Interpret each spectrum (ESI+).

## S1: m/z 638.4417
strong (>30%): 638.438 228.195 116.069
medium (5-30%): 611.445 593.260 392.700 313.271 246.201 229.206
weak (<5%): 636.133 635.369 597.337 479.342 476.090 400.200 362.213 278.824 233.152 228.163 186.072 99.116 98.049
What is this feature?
Small ions: 116.069 C5H10NO2+, 99.116 C7H15+. Eluted at 7.3 min.

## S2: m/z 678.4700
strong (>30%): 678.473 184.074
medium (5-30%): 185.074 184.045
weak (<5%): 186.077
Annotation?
A weak lead: PC 27:1;O, C35H68NO9P, [M+H]+. Eluted at 7.3 min.
Peak assignments: 184.074: C5H15NO4P+ | 678.473: C35H69NO9P+ (precursor)

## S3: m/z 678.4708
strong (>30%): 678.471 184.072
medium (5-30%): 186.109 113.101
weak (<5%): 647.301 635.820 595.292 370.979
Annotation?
Tentative composition C35H69NO9P+. Class: Glycerophospholipids. Eluted at 7.2 min.
Peak assignments: 184.072: C5H15NO4P+ | 678.471: C35H69NO9P+ (precursor)

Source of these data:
Sample origin: Mus musculus
Acquired on: maXis
This injection: health: autism spectrum disorder model
Study: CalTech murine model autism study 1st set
